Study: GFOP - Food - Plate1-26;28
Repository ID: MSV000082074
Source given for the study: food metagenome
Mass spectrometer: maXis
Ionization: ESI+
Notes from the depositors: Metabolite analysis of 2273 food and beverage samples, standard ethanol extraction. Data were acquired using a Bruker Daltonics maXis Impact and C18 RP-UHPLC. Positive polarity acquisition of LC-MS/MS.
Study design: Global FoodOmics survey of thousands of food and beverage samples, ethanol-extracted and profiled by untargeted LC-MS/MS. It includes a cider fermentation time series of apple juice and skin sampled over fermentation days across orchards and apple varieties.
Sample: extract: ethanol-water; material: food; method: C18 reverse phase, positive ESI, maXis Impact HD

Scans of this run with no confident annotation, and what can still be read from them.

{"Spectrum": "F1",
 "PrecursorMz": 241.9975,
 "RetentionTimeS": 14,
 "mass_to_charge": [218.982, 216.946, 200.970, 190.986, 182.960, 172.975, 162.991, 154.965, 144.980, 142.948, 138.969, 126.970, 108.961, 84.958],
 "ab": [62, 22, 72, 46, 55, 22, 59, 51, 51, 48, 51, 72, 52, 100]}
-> Likely inorganic or metal-containing ion.

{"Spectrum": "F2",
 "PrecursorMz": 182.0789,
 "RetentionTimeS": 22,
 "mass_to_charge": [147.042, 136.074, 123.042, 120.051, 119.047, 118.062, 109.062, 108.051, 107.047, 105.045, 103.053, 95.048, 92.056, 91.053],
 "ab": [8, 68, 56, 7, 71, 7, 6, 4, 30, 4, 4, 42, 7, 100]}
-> Mass differences fit CH2O2 to 136.074, C2H5NO2 to 107.047. Ranked ion formulas (unconfirmed): C7H13NNaO3+ 0.11.

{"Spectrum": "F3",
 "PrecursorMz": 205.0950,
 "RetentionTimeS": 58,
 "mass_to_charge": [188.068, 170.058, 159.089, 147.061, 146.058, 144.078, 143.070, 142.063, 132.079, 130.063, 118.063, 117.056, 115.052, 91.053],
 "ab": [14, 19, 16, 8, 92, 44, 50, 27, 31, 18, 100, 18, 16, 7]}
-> Ion C9H14N2NaO2+, likely [M+Na]+ of C9H14N2O2; structure open. Another ion of the same compound would help confirm this.
Annotated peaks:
m/z 118.063 C6H9NNa+ (loss of C3H5NO2)
m/z 130.063 C7H9NNa+ (loss of C2H5NO2)
m/z 132.079 C7H11NNa+ (loss of C2H3NO2)
m/z 142.063 C8H9NNa+ (loss of CH5NO2)
m/z 143.070 C8H10NNa+•
m/z 144.078 C8H11NNa+ (loss of CH3NO2)
m/z 146.058 C7H9NNaO+ (loss of C2H5NO)
m/z 159.089 C8H12N2Na+ (loss of CH2O2)
m/z 188.068 C9H11NNaO2+ (loss of NH3)

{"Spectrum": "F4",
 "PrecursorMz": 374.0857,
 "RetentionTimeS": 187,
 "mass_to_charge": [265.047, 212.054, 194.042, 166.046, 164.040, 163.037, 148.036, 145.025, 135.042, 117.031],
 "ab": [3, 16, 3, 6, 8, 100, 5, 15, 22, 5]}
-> No confident match or formula.

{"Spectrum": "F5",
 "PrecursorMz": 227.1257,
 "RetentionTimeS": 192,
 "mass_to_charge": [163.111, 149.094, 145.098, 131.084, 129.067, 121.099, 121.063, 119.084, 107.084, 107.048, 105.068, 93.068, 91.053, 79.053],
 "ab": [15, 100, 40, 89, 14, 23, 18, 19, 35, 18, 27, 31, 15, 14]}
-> Ion formula probably C10H20NaO4+. The call may need more than this one scan.
Annotated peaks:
m/z 79.053 C6H7+ (loss of C4H13NaO4)
m/z 107.048 C5H8NaO+ (loss of C5H12O3)
m/z 121.063 C6H10NaO+ (loss of C4H10O3)
m/z 149.094 C8H14NaO+ (loss of C2H6O3)

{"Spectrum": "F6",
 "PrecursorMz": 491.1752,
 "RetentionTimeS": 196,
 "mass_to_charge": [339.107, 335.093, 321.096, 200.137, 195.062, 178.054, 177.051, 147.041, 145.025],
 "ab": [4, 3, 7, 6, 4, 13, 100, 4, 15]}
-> Ion formula probably C19H32NaO13+. Another ion of the same compound would help confirm this.
Annotated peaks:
m/z 145.025 C7H6NaO2+
m/z 177.051 C8H10NaO3+
m/z 321.096 C16H17O7+ (loss of C3H15NaO6)

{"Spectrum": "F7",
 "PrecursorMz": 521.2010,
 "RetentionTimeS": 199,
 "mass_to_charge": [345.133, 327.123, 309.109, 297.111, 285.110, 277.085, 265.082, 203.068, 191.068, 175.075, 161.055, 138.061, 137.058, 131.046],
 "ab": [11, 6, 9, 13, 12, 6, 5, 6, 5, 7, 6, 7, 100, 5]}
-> Composition C26H33O11+; not identified further. A better scan would help confirm this. Much of the strong signal is not assigned to this ion.

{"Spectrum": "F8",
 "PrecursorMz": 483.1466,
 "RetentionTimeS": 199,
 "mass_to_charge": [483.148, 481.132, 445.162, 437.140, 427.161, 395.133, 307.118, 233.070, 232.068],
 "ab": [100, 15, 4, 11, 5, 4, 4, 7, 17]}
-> Composition C20H28NaO12+; not identified further. A better scan would help confirm this.

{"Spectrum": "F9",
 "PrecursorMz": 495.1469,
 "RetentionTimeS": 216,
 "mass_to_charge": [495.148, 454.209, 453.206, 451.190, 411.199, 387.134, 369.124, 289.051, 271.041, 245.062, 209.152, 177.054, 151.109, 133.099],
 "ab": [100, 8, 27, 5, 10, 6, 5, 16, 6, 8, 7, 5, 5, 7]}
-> Ion formula probably C21H28NaO12+.

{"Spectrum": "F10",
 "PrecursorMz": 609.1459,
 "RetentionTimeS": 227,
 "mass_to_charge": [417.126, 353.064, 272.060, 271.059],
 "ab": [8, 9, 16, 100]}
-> Ion formula probably C27H29O16+.
Candidates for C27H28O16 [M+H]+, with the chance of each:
O=C(O)C1OC(Oc2cc3oc(-c4ccccc4)cc(=O)c3c(O)c2OC2OC(CO)C(O)C(O)C2O)C(O)C(O)C1O: 26%
Apigenin 7-glucuronosyl-glucoside, O=C(O)C1OC(OCC2OC(Oc3cc(O)c4c(=O)cc(-c5ccc(O)cc5)oc4c3)C(O)C(O)C2O)C(O)C(O)C1O: 7%
O=C(OC1OC(CO)C(O)C(O)C1O)C1OC(Oc2cc(O)c3c(=O)cc(-c4ccc(O)cc4)oc3c2)C(O)C(O)C1O: 5%
none of these: 62%
Annotated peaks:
m/z 271.059 C15H11O5+
m/z 353.064 C19H13O7+

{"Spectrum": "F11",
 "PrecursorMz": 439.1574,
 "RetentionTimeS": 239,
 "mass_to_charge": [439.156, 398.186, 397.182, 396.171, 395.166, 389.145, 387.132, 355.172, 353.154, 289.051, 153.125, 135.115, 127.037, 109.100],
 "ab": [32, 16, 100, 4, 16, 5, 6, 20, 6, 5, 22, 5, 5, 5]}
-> Composition C19H28NaO10+; not identified further. A better scan would help confirm this. Much of the strong signal is not assigned to this ion.

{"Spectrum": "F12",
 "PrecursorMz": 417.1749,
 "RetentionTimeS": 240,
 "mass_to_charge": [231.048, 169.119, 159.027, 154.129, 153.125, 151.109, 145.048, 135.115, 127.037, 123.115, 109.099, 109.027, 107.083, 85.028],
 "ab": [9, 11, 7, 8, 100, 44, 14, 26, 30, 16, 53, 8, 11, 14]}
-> Ion formula probably C19H29O10+. A better scan would help confirm this. Much of the strong signal is not assigned to this ion.

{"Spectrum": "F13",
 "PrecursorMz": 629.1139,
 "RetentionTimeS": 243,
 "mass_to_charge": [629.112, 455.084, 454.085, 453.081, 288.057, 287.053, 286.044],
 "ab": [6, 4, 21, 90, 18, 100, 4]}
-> Mass differences fit C6H8O6 to 453.081. Ranked ion formulas (unconfirmed): C27H26NaO16+ 0.09.

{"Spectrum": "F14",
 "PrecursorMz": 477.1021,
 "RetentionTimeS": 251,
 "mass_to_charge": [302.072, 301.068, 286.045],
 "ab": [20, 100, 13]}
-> Ion formula probably C22H21O12+. A better scan would help confirm this.

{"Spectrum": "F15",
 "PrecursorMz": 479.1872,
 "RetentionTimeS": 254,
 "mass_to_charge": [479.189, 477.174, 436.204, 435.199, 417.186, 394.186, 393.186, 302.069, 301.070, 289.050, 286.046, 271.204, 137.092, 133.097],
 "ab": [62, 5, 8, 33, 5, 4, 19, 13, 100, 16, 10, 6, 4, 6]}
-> Ion formula probably C22H32NaO10+. A better scan would help confirm this.
Candidates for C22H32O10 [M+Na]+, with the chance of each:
CC1=CC(=O)CC(C)(C)C1C=CC(C)OC1OC(COC(=O)CC(=O)O)C(O)C(O)C1O (in silico): 10%
none of these: 90%
Annotated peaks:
m/z 301.070 C14H14NaO6+ (loss of C8H18O4)
m/z 393.186 C19H30NaO7+ (loss of C3H2O3)
m/z 417.186 C21H30NaO7+ (loss of CH2O3)
m/z 435.199 C21H32NaO8+ (loss of CO2)
m/z 479.189 precursor

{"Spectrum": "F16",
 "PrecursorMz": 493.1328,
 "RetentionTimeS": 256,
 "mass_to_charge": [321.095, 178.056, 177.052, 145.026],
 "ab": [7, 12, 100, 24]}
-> Ion formula probably C21H26NaO12+. Another ion of the same compound would help confirm this.
Annotated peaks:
m/z 145.026 C7H6NaO2+
m/z 177.052 C8H10NaO3+

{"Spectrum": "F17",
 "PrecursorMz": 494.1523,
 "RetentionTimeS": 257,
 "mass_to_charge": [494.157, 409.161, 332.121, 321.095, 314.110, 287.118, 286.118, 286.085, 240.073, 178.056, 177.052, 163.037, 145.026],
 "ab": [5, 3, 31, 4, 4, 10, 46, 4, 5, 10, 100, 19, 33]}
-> No confident match or formula.

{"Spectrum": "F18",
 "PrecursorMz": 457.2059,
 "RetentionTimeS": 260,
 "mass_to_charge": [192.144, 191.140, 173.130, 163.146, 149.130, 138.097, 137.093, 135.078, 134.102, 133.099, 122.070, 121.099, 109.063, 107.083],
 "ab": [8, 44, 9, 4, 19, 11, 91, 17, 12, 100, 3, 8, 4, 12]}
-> Ion formula probably C22H33O10+. A better scan would help confirm this. Much of the strong signal is not assigned to this ion.

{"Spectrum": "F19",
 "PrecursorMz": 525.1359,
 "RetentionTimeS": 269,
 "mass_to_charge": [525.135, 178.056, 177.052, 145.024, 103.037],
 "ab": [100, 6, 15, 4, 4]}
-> Ion C25H26NaO11+, likely [M+Na]+ of C25H26O11; structure open. Likely class: Cinnamic acids and derivatives. Another ion of the same compound would help confirm this.
Annotated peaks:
m/z 177.052 C8H10NaO3+
m/z 525.135 precursor

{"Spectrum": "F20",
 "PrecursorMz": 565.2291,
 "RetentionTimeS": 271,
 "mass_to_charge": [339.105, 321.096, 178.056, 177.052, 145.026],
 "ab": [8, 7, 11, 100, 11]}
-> Ion formula probably C32H34N2NaO6+. A better scan would help confirm this.
Candidates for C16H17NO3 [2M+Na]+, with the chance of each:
Crinine, OC1C=CC23CCN(Cc4cc5c(cc42)OCO5)C3C1: 9%
Piperyline, O=C(C=CC=Cc1ccc2c(c1)OCO2)N1CCCC1: 5%
none of these: 86%
Annotated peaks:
m/z 145.026 C7H6NaO2+
m/z 177.052 C8H10NaO3+

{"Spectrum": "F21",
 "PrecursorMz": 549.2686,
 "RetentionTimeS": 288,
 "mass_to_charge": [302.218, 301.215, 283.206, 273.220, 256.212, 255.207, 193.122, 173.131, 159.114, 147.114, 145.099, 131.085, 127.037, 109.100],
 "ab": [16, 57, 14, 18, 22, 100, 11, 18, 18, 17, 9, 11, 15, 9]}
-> By mass alone: 131.085 C10H11+.

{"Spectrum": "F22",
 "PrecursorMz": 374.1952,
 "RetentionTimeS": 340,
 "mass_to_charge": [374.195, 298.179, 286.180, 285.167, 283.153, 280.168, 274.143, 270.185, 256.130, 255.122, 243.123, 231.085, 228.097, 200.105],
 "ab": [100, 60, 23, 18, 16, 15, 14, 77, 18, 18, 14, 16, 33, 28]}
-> Ion formula probably C21H28NO5+.
Candidates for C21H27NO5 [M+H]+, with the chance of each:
Spirotetramat, CCOC(=O)OC1=C(c2cc(C)ccc2C)C(=O)NC12CCC(OC)CC2: 15%
none of these: 85%
Annotated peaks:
m/z 243.123 C12H19O5+ (loss of C9H9N)
m/z 255.122 C13H19O5+ (loss of C8H9N)
m/z 256.130 C13H20O5+•
m/z 270.185 C18H24NO+ (loss of C3H4O4)
m/z 274.143 C16H20NO3+ (loss of C5H8O2)
m/z 280.168 C19H22NO+ (loss of C2H6O4)
m/z 283.153 C15H23O5+ (loss of C6H5N)
m/z 286.180 C18H24NO2+ (loss of C3H4O3)
m/z 298.179 C19H24NO2+ (loss of C2H4O3)
m/z 374.195 precursor

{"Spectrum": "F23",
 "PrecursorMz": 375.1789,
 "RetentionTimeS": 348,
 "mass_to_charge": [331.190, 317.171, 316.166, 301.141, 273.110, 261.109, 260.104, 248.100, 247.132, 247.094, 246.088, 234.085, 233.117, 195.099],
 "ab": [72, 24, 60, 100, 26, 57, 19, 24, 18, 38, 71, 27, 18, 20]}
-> Mass differences fit CO2 to 331.190.

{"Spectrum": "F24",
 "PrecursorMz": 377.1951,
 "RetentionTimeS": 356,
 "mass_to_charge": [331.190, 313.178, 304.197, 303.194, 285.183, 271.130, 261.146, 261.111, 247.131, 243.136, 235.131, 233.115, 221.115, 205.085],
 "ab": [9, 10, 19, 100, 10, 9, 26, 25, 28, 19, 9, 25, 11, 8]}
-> Ion formula probably C21H29O6+. Another ion of the same compound would help confirm this.

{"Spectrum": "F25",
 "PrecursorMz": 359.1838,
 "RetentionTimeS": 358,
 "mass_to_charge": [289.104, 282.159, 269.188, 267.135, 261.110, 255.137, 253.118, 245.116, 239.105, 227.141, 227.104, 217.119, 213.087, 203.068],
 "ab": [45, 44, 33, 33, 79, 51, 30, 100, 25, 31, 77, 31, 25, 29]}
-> Mass differences fit C5H8O4 to 227.141.

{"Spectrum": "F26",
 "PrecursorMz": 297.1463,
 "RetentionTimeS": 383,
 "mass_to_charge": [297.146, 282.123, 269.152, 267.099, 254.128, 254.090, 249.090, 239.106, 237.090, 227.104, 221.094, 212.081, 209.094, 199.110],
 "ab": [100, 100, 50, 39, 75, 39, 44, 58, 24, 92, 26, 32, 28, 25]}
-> Ion formula probably C14H21N2O5+. The call may need more than this one scan.

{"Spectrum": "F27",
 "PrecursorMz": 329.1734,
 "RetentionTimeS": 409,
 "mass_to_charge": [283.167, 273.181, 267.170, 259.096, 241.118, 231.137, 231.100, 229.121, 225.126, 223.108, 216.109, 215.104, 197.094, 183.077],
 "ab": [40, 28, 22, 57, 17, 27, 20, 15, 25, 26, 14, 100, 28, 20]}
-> Mass differences fit CH2O2 to 283.167.

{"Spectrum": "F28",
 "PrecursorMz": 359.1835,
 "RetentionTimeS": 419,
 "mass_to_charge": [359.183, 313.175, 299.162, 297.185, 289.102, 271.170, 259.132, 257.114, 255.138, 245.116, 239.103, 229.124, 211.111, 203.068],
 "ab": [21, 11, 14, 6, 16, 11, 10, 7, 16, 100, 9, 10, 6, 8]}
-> Mass differences fit C2H4O2 to 299.162.

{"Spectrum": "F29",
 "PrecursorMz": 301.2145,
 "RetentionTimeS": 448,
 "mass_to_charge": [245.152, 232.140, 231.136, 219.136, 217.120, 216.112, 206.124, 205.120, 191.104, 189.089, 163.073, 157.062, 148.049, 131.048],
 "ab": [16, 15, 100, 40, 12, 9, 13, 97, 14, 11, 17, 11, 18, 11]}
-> Ion formula probably C18H30NaO2+. Another ion of the same compound would help confirm this.
Annotated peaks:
m/z 131.048 C7H8NaO+ (loss of C11H22O)
m/z 157.062 C9H10NaO+ (loss of C9H20O)
m/z 163.073 C8H12NaO2+ (loss of C10H18)
m/z 189.089 C10H14NaO2+ (loss of C8H16)
m/z 191.104 C10H16NaO2+ (loss of C8H14)
m/z 205.120 C11H18NaO2+ (loss of C7H12)
m/z 217.120 C12H18NaO2+ (loss of C6H12)
m/z 219.136 C12H20NaO2+ (loss of C6H10)
m/z 231.136 C13H20NaO2+ (loss of C5H10)
m/z 245.152 C14H22NaO2+ (loss of C4H8)
